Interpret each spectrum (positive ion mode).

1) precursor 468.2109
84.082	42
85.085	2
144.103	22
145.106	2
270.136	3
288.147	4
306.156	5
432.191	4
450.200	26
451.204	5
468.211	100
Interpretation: Best ion formula, uncertain: C19H34NO12+. RT = 316 s.
Peak formulas, by exact mass: 468.211 = C19H34NO12+ (precursor); 450.200 = C19H32NO11+; 306.156 = C13H24NO7+; 270.136 = C13H20NO5+; 84.082 = C5H10N+

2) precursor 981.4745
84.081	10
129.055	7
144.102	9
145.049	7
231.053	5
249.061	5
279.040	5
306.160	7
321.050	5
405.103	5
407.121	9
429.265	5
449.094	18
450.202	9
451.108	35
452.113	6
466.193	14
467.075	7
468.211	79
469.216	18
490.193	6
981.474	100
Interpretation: Low-mass fragments fit 129.055 C6H9O3+, 84.081 C5H10N+. RT = 317 s

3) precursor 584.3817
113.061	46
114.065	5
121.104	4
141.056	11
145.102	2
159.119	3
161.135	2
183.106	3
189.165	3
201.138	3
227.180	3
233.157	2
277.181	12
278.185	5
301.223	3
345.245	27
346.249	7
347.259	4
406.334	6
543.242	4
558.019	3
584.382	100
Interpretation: Low-mass fragments fit 141.056 C7H9O3+, 113.061 C6H9O2+. RT = 285 s

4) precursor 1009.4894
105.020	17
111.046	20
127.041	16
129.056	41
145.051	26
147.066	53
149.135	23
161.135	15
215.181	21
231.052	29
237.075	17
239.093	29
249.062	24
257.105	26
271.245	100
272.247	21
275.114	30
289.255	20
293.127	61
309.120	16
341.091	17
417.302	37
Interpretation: Likely Nicotianoside IV, C=CC(C)(CCC=C(C)CCC=C(C)CCC=C(C)COC1OC(CO)C(OC2OC(C)C(O)C(O)C2O)C(O)C1O)OC1OC(COC(=O)CC(=O)O)C(OC2OC(C)C(O)C(O)C2O)C(O)C1O or a close isomer (C47H76O23, [M+H]+). Likely class: Prenol lipids. RT = 317 s.
Possible structures for C47H76O23 [M+H]+ (probability): Nicotianoside IV, C=CC(C)(CCC=C(C)CCC=C(C)CCC=C(C)COC1OC(CO)C(OC2OC(C)C(O)C(O)C2O)C(O)C1O)OC1OC(COC(=O)CC(=O)O)C(OC2OC(C)C(O)C(O)C2O)C(O)C1O 0.33; C=CC(C)(CCC=C(C)CCC=C(C)CCC=C(C)COC1OC(COC(=O)CC(=O)O)C(OC2OC(C)C(O)C(O)C2O)C(O)C1O)OC1OC(CO)C(OC2OC(C)C(O)C(O)C2O)C(O)C1O 0.12; other 0.55
Peak formulas, by exact mass: 417.302 = C26H41O4+; 309.120 = C12H21O9+; 289.255 = C20H33O+; 275.114 = C12H19O7+; 271.245 = C20H31+; 249.062 = C9H13O8+; 239.093 = C12H15O5+; 237.075 = C12H13O5+; 231.052 = C9H11O7+; 215.181 = C16H23+; 147.066 = C6H11O4+; 129.056 = C6H9O3+

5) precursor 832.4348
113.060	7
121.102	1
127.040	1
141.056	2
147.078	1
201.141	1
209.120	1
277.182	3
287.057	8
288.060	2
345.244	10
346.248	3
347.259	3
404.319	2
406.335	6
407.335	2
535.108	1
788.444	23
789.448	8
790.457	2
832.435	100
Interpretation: Precursor loses CO2 to 788.444. Low-mass fragments fit 141.056 C7H9O3+. RT = 278 s

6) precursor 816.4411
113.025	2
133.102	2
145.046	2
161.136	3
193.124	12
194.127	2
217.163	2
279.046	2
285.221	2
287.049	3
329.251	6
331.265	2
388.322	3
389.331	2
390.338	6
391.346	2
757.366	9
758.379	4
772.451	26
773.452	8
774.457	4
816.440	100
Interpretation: Precursor loses CO2 to 772.451, C3H9N to 757.366. Low-mass fragments fit 133.102 C10H13+, 113.025 C5H5O3+. RT = 307 s

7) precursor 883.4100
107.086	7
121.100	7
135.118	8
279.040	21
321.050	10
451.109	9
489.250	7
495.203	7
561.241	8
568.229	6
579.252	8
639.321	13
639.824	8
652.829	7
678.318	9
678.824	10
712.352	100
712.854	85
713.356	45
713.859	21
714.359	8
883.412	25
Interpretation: Low-mass fragments fit 107.086 C8H11+. RT = 324 s

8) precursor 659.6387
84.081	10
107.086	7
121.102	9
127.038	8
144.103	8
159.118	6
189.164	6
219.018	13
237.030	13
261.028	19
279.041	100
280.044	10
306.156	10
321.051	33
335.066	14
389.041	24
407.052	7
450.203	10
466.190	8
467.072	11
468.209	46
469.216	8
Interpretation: Low-mass fragments fit 159.118 C12H15+, 144.103 C7H14NO2+, 121.102 C9H13+, 107.086 C8H11+, 84.081 C5H10N+. RT = 318 s

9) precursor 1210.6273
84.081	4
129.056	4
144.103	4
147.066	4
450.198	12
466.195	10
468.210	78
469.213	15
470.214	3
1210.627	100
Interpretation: Best ion formula, uncertain: C57H96NO26+. RT = 289 s.
Peak formulas, by exact mass: 1210.627 = C57H96NO26+ (precursor); 468.210 = C19H34NO12+; 466.195 = C19H32NO12+; 450.198 = C19H32NO11+; 147.066 = C6H11O4+; 144.103 = C7H14NO2+; 129.056 = C6H9O3+; 84.081 = C5H10N+

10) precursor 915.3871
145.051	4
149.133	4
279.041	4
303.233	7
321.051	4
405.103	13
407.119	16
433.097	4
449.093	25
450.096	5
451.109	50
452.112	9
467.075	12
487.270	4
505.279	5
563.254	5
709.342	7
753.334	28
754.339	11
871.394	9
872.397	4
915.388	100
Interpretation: Precursor loses CO2 to 871.394, C6H10O5 to 753.334. Low-mass fragments fit 149.133 C11H17+. RT = 308 s

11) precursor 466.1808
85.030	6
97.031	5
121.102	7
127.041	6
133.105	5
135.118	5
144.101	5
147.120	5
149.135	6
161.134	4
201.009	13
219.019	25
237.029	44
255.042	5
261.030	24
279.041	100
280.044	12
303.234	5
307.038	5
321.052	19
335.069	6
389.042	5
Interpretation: Low-mass fragments fit 135.118 C10H15+, 121.102 C9H13+, 85.030 C4H5O2+. RT = 309 s

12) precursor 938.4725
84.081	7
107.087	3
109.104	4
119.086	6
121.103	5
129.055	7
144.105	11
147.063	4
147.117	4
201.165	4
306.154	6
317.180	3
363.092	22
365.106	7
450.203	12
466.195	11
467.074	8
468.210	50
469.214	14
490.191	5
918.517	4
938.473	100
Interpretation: Low-mass fragments fit 147.117 C11H15+, 119.086 C9H11+, 84.081 C5H10N+. RT = 315 s

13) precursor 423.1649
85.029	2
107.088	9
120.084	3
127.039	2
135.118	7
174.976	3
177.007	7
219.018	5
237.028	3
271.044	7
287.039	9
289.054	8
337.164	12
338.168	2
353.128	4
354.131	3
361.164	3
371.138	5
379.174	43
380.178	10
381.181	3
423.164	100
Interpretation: Best ion formula, uncertain: C19H28NaO9+. Another ion of the same compound would help confirm this. RT = 293 s.
Peak formulas, by exact mass: 423.164 = C19H28NaO9+ (precursor); 379.174 = C18H28NaO7+; 361.164 = C18H26NaO6+; 337.164 = C16H26NaO6+; 271.044 = C9H12NaO8+; 135.118 = C10H15+; 127.039 = C6H7O3+; 85.029 = C4H5O2+

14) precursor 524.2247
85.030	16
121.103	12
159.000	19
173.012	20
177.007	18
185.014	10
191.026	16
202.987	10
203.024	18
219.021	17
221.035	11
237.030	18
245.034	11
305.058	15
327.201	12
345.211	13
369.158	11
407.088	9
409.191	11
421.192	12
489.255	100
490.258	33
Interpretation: Unknown. RT = 315 s

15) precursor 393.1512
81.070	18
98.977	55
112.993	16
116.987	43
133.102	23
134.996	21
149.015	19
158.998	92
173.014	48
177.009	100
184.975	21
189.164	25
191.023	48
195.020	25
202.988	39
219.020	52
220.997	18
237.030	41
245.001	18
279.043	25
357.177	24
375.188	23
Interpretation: Low-mass fragments fit 133.102 C10H13+, 81.070 C6H9+. RT = 295 s

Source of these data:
Source given for the study: food metagenome
MS platform: maXis
Preparation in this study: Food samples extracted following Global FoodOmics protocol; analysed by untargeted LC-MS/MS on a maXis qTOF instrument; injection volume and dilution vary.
Method: dilution 1x
Material: big bertha green bell pepper
Study: GFOP - subsets - Qemistree
Tags: food, global foodomics
